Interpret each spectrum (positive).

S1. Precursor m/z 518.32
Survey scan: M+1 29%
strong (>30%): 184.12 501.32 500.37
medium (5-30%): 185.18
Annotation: The ion is C26H49NO7P+. This scan alone may not settle the call. Retention 37.9 min. CE 35.

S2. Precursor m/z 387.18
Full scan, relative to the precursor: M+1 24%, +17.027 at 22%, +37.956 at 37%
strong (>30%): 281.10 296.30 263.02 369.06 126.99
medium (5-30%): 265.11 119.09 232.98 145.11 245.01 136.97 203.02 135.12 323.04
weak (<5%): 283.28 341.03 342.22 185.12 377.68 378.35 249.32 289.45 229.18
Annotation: Tentative composition C22H27O6+. The call may need more than this one scan. Retention 37.9 min. CE 35.

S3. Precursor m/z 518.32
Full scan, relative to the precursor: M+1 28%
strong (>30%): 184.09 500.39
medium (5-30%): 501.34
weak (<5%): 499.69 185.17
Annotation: The ion is C26H49NO7P+. This scan alone may not settle the call. Retention 37.9 min. CE 35.

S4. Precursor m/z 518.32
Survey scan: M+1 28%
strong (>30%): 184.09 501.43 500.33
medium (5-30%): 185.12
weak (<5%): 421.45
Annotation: The ion is C26H49NO7P+. This scan alone may not settle the call. Retention 37.9 min. CE 35.

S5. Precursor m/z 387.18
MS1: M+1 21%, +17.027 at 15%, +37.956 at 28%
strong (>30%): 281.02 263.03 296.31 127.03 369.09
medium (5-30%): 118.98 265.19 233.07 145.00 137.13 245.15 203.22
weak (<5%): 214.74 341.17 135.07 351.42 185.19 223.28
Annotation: Tentative composition C22H27O6+. The call may need more than this one scan. Retention 37.9 min. CE 35.

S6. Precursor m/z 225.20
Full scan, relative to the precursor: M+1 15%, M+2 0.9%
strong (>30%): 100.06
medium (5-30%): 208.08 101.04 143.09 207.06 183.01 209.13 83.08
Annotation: Tentative composition C13H25N2O+. The call may need more than this one scan. Retention 37.9 min. CE 35.

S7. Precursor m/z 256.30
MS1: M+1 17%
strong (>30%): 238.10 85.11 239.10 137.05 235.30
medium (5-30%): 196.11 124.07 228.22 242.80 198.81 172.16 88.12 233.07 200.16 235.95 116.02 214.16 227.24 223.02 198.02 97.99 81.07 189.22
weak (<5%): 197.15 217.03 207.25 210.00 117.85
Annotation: Tentative composition C17H38N+. The call may need more than this one scan. Retention 37.9 min. CE 35.

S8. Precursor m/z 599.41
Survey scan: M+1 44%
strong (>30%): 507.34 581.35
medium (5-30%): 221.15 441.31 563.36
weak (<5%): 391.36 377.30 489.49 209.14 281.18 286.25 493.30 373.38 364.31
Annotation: Tentative composition C40H55O4+. The call may need more than this one scan. Retention 37.9 min. CE 35.

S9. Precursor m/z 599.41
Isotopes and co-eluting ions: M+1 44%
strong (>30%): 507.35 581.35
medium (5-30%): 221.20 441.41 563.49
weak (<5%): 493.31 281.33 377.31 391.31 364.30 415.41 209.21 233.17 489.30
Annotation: Tentative composition C40H55O4+. The call may need more than this one scan. Retention 38.0 min. CE 35.

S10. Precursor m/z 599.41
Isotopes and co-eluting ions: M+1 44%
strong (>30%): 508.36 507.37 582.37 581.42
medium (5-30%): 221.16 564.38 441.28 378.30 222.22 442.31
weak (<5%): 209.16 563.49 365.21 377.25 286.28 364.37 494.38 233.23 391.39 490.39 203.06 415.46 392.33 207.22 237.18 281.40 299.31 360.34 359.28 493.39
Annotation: Tentative composition C40H55O4+. The call may need more than this one scan. Retention 38.0 min. CE 35.

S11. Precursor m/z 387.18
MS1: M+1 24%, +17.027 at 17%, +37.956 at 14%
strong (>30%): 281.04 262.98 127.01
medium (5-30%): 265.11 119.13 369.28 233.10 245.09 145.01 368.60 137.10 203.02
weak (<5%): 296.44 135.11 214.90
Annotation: Tentative composition C22H27O6+. The call may need more than this one scan. Retention 38.0 min. CE 35.

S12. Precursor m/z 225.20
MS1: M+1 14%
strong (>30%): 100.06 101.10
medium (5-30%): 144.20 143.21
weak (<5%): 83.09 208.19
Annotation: Tentative composition C13H25N2O+. The call may need more than this one scan. Retention 38.0 min. CE 35.

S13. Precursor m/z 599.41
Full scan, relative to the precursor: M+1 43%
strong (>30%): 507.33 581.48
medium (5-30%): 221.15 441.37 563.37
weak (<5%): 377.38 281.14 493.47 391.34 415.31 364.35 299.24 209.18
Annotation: Tentative composition C40H55O4+. The call may need more than this one scan. Retention 38.0 min. CE 35.

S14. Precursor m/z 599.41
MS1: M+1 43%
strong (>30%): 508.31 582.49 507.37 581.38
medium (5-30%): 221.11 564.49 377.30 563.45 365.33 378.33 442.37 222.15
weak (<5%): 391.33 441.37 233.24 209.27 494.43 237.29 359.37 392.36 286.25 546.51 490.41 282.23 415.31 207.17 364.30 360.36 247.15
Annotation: Tentative composition C40H55O4+. The call may need more than this one scan. Retention 38.0 min. CE 35.

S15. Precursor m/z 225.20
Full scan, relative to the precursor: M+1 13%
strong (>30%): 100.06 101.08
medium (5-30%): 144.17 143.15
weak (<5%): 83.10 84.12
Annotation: Tentative composition C13H25N2O+. The call may need more than this one scan. Retention 38.0 min. CE 35.

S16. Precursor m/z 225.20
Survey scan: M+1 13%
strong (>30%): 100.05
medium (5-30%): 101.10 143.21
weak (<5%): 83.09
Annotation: Tentative composition C13H25N2O+. The call may need more than this one scan. Retention 38.0 min. CE 35.

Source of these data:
Listed for the study as a whole: Physcomitrium patens, blank sample
Acquired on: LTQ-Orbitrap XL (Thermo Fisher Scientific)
Run details: tissue: gametophore; treatment: control; strain: Gransden; organism: Physcomitrium patens
Title: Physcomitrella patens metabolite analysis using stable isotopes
